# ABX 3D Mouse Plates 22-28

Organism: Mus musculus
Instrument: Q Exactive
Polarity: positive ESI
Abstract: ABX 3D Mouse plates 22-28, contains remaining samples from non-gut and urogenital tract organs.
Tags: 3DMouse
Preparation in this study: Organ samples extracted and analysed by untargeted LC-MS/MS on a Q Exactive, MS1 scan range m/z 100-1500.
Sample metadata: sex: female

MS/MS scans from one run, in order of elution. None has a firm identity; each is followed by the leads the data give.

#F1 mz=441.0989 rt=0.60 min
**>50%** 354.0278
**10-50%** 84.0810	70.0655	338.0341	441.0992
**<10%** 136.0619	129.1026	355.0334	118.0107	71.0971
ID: By mass alone: 136.0619 C5H6N5+, 129.1026 C6H13N2O+, 84.0810 C5H10N+, 70.0655 C4H8N+. Commonly read as 84.0810 (lysine or pipecolate immonium), 70.0655 (proline immonium), though other structures fit. Formula: undetermined. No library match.

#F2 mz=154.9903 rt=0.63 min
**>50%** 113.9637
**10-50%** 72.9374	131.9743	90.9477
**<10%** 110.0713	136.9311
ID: Likely inorganic or metal-containing ion.

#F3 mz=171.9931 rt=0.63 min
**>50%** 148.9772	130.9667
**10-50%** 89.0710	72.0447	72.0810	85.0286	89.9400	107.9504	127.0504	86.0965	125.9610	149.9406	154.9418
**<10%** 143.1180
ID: Likely inorganic or metal-containing ion.

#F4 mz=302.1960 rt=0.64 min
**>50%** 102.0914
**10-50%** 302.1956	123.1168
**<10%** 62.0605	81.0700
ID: [M+H]+ of C15H27NO5; best candidate, uncertain: CC1(C)CC(OC(=O)CCC(=O)O)CC(C)(C)N1CCO.
Annotated peaks: m/z 62.0605 C2H8NO+; m/z 81.0700 C6H9+; m/z 102.0914 C5H12NO+; m/z 123.1168 C9H15+ (loss of C6H13NO5); m/z 302.1956 precursor
Chance of each structure for C15H27NO5 [M+H]+: CC1(C)CC(OC(=O)CCC(=O)O)CC(C)(C)N1CCO 0.65; CC1(C)CC(O)CC(C)(C)N1CCOC(=O)CCC(=O)O 0.05; CCON1C(C)(C)CC(OC(=O)CCC(=O)O)CC1(C)C 0.04; CC(O)N1C(C)(C)CC(OC(=O)CCC(=O)O)CC1(C)C 0.03; none of these 0.23

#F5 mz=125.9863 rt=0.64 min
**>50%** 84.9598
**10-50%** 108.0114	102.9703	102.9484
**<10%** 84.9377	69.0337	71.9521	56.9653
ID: Likely inorganic or metal-containing ion.

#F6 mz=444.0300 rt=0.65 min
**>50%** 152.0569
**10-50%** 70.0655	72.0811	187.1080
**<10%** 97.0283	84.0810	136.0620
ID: Tentative composition C10H16N5O11P2+. This scan alone may not settle the call.
Annotated peaks: m/z 70.0655 C4H8N+; m/z 72.0811 C4H10N+; m/z 84.0810 C5H10N+; m/z 97.0283 C5H5O2+; m/z 136.0620 C5H6N5+; m/z 152.0569 C5H6N5O+; m/z 187.1080 C8H15N2O3+
Chance of each structure for C10H15N5O11P2 [M+H]+: Guanosine diphosphate, Nc1nc(=O)c2ncn(C3OC(COP(=O)(O)OP(=O)(O)O)C(O)C3O)c2[nH]1 0.30; none of these 0.70

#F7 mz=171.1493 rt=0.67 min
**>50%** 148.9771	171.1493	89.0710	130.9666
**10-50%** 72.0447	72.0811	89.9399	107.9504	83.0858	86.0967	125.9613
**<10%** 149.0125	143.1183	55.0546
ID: Tentative composition C9H19N2O+.

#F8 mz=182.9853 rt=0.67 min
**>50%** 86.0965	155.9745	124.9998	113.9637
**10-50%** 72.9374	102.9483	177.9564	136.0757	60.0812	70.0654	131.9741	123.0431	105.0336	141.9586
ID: Likely inorganic or metal-containing ion.

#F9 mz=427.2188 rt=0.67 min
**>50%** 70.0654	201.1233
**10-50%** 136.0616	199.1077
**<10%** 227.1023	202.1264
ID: Tentative composition C19H31N4O7+.
Annotated peaks: m/z 70.0654 C4H8N+; m/z 199.1077 C9H15N2O3+; m/z 201.1233 C9H17N2O3+; m/z 227.1023 C10H15N2O4+
Chance of each structure for C19H30N4O7 [M+H]+: O=C(O)CCCNC(=O)C1CCCN1C(=O)C(CCC(=O)O)NC(=O)C1CCCN1 (in silico) 0.14; none of these 0.86

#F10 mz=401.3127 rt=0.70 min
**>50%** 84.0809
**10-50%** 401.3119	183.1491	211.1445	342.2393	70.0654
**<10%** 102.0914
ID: Tentative composition C20H41N4O4+.
Annotated peaks: m/z 70.0654 C4H8N+; m/z 84.0809 C5H10N+; m/z 102.0914 C5H12NO+; m/z 183.1491 C10H19N2O+; m/z 211.1445 C11H19N2O2+ (loss of C9H22N2O2); m/z 342.2393 C17H32N3O4+ (loss of C3H9N); m/z 401.3119 precursor

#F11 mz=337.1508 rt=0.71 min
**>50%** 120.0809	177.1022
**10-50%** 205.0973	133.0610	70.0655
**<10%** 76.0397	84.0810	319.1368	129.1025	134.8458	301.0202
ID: [M+H]+ of C15H20N4O5; a weak lead is NCC(=O)NC(Cc1ccccc1)C(=O)NCC(=O)NCC(=O)O or something close to it. Class: Polypeptides.
Annotated peaks: m/z 70.0655 C4H8N+; m/z 76.0397 C2H6NO2+; m/z 84.0810 C5H10N+; m/z 120.0809 C8H10N+; m/z 129.1025 C6H13N2O+; m/z 133.0610 C4H9N2O3+; m/z 177.1022 C10H13N2O+ (loss of C5H8N2O4); m/z 205.0973 C11H13N2O2+ (loss of C4H8N2O3)
Chance of each structure for C15H20N4O5 [M+H]+: NCC(=O)NC(Cc1ccccc1)C(=O)NCC(=O)NCC(=O)O 0.68; none of these 0.32

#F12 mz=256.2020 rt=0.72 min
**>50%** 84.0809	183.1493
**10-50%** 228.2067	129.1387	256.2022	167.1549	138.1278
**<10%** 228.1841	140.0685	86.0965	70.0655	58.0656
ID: Tentative composition C13H26N3O2+.
Annotated peaks: m/z 58.0656 C3H8N+ (loss of C10H18N2O2); m/z 70.0655 C4H8N+ (loss of C9H18N2O2); m/z 84.0809 C5H10N+ (loss of C8H16N2O2); m/z 86.0965 C5H12N+ (loss of C8H14N2O2); m/z 129.1387 C7H17N2+ (loss of C6H9NO2); m/z 138.1278 C9H16N+ (loss of C4H10N2O2); m/z 167.1549 C10H19N2+ (loss of C3H7NO2); m/z 183.1493 C10H19N2O+ (loss of C3H7NO); m/z 228.2067 C12H26N3O+ (loss of CO); m/z 256.2022 precursor

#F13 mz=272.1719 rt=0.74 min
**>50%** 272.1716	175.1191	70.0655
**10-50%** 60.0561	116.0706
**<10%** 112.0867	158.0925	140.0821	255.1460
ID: [M+H]+ of C11H21N5O3; probably Prolylarginine, N=C(N)NCCCC(NC(=O)C1CCCN1)C(=O)O or a near isomer.
Annotated peaks: m/z 70.0655 C4H8N+; m/z 112.0867 C5H10N3+ (loss of C6H12N2O3); m/z 116.0706 C5H10NO2+ (loss of C6H12N4O); m/z 140.0821 C6H10N3O+ (loss of C5H12N2O2); m/z 158.0925 C6H12N3O2+ (loss of C5H10N2O); m/z 175.1191 C6H15N4O2+ (loss of C5H7NO); m/z 255.1460 C11H19N4O3+ (loss of NH3); m/z 272.1716 precursor
Chance of each structure for C11H21N5O3 [M+H]+: Prolylarginine, N=C(N)NCCCC(NC(=O)C1CCCN1)C(=O)O 0.44; none of these 0.56

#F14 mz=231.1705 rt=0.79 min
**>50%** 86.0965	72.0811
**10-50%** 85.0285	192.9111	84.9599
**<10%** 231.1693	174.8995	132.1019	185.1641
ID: C11H23N2O3+; most likely C11H22N2O3 as [M+H]+. No structure assigned. Class: Carboxylic acids and derivatives.
Annotated peaks: m/z 72.0811 C4H10N+ (loss of C7H13NO3); m/z 85.0285 C4H5O2+ (loss of C7H18N2O); m/z 86.0965 C5H12N+ (loss of C6H11NO3); m/z 132.1019 C6H14NO2+ (loss of C5H9NO); m/z 185.1641 C10H21N2O+ (loss of CH2O2); m/z 231.1693 precursor
Chance of each structure for C11H22N2O3 [M+H]+: Valylleucine, CC(C)CC(NC(=O)C(N)C(C)C)C(=O)O 0.18; ValylIsoleucine, CCC(C)C(NC(=O)C(N)C(C)C)C(=O)O 0.08; none of these 0.74

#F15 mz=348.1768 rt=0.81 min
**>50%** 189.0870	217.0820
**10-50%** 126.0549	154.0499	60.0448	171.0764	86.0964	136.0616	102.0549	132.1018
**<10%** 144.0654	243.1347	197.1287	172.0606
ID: [M+H]+ of C14H25N3O7; a weak lead is Ser-Glu-Ile, CCC(C)C(NC(=O)C(CCC(=O)O)NC(=O)C(N)CO)C(=O)O or something close to it.
Annotated peaks: m/z 60.0448 C2H6NO+; m/z 86.0964 C5H12N+; m/z 102.0549 C4H8NO2+; m/z 126.0549 C6H8NO2+; m/z 132.1018 C6H14NO2+; m/z 144.0654 C6H10NO3+; m/z 154.0499 C7H8NO3+ (loss of C7H18N2O4); m/z 171.0764 C7H11N2O3+ (loss of C7H15NO4); m/z 172.0606 C7H10NO4+ (loss of C7H16N2O3); m/z 189.0870 C7H13N2O4+ (loss of C7H13NO3); m/z 197.1287 C10H17N2O2+ (loss of C4H9NO5); m/z 217.0820 C8H13N2O5+ (loss of C6H13NO2); m/z 243.1347 C11H19N2O4+ (loss of C3H7NO3)
Chance of each structure for C14H25N3O7 [M+H]+: Ser-Glu-Leu, CC(C)CC(NC(=O)C(CCC(=O)O)NC(=O)C(N)CO)C(=O)O 0.24; Ser-Glu-Ile, CCC(C)C(NC(=O)C(CCC(=O)O)NC(=O)C(N)CO)C(=O)O 0.07; none of these 0.69

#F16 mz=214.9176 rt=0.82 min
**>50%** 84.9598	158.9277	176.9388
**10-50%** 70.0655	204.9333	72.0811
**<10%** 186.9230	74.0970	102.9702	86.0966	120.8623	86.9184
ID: Likely inorganic or metal-containing ion.

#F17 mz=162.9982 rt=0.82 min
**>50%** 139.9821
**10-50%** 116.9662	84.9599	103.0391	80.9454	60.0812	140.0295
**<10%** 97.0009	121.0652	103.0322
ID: Likely inorganic or metal-containing ion.

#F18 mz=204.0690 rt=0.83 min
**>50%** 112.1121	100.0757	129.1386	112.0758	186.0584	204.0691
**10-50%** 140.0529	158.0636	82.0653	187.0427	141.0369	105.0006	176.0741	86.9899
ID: Tentative composition C8H14NO3S+.
Annotated peaks: m/z 82.0653 C5H8N+ (loss of C3H6O3S); m/z 86.9899 C3H3OS+ (loss of C5H11NO2); m/z 100.0757 C5H10NO+ (loss of C3H4O2S); m/z 105.0006 C3H5O2S+ (loss of C5H9NO); m/z 112.0758 C6H10NO+ (loss of C2H4O2S); m/z 112.1121 C7H14N+ (loss of CO3S); m/z 140.0529 C7H10NS+ (loss of CH2O2 + H2O); m/z 141.0369 C7H9OS+ (loss of CH5NO2); m/z 158.0636 C7H12NOS+ (loss of CH2O2); m/z 176.0741 C7H14NO2S+ (loss of CO); m/z 186.0584 C8H12NO2S+ (loss of H2O); m/z 187.0427 C8H11O3S+ (loss of NH3); m/z 204.0691 precursor

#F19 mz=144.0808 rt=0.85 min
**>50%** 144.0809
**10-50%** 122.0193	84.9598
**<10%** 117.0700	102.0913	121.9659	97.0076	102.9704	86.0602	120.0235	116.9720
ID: Tentative composition C10H10N+. May be an in-source fragment.

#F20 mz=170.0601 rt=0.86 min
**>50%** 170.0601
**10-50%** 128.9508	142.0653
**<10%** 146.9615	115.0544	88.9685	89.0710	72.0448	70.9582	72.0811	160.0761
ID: [M+H-H2O]+ of C11H9NO2; best candidate, uncertain: Indoleacrylic acid, O=C(O)C=Cc1c[nH]c2ccccc12.

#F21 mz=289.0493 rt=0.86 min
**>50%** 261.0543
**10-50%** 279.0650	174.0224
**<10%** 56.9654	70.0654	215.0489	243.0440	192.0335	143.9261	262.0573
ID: Losses from the precursor: CO to 261.0543. By mass alone: 70.0654 C4H8N+. Formula candidates: C10H13N2O6S+, score 0.33. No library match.

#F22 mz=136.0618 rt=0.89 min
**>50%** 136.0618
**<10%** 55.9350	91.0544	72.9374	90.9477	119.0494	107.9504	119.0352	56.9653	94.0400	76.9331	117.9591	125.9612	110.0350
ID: Likely inorganic or metal-containing ion.

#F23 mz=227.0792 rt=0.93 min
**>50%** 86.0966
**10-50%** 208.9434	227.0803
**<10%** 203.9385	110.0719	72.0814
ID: The ion is C11H12N2NaO2+. This scan alone may not settle the call.

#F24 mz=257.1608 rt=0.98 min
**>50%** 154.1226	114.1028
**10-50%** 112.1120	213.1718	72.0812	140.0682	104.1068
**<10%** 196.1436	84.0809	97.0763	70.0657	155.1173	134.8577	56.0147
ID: C11H21N4O3+; most likely C11H20N4O3 as [M+H]+. No structure assigned.
Annotated peaks: m/z 70.0657 C4H8N+ (loss of C7H13N3O3); m/z 72.0812 C4H10N+ (loss of C7H11N3O3); m/z 84.0809 C5H10N+ (loss of C6H11N3O3); m/z 97.0763 C5H9N2+ (loss of C6H12N2O3); m/z 104.1068 C5H14NO+ (loss of C6H7N3O2); m/z 112.1120 C7H14N+ (loss of C4H7N3O3); m/z 114.1028 C5H12N3+ (loss of C6H9NO3); m/z 154.1226 C9H16NO+ (loss of C2H5N3O2); m/z 155.1173 C8H15N2O+ (loss of C3H6N2O2); m/z 196.1436 C10H18N3O+ (loss of CH3NO2); m/z 213.1718 C10H21N4O+ (loss of CO2)

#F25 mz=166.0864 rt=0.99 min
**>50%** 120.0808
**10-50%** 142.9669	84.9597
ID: C9H12NO2+; most likely C9H11NO2 as [M+H]+. No structure assigned. This scan alone may not settle the call.
Annotated peaks: m/z 120.0808 C8H10N+ (loss of CH2O2)
Chance of each structure for C9H11NO2 [M+H]+: Phenylalanine, NC(Cc1ccccc1)C(=O)O 0.10; none of these 0.90

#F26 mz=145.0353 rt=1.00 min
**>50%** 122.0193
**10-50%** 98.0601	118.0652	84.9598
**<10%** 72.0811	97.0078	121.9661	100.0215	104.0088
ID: Formula: undetermined. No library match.

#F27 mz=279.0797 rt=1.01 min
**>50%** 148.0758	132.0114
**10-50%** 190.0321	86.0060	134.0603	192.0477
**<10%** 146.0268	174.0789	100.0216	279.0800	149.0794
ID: [M+H]+ of C13H14N2O3S; best candidate, uncertain: O=C(O)C1CSC(Cc2c[nH]c3ccc(O)cc23)N1.
Annotated peaks: m/z 86.0060 C3H4NS+ (loss of C10H11NO3); m/z 100.0216 C4H6NS+ (loss of C9H9NO3); m/z 132.0114 C4H6NO2S+ (loss of C9H9NO); m/z 134.0603 C8H8NO+ (loss of C5H7NO2S); m/z 146.0268 C5H8NO2S+ (loss of C8H7NO); m/z 148.0758 C9H10NO+ (loss of C4H5NO2S); m/z 190.0321 C10H8NOS+ (loss of C3H7NO2); m/z 192.0477 C10H10NOS+ (loss of C3H5NO2); m/z 279.0800 precursor
Chance of each structure for C13H14N2O3S [M+H]+: O=C(O)C1CSC(Cc2c[nH]c3ccc(O)cc23)N1 0.69; none of these 0.31

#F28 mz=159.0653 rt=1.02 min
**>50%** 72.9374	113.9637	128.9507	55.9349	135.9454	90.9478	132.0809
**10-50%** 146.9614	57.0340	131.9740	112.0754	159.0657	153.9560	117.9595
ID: Tentative composition C7H11O4+. Some main peaks are unassigned, so the spectrum may be mixed.

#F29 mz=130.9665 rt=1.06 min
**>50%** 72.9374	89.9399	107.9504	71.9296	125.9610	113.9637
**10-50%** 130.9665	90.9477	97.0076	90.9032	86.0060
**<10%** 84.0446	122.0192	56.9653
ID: Likely iron adduct ion: FeC2H5NO2+.
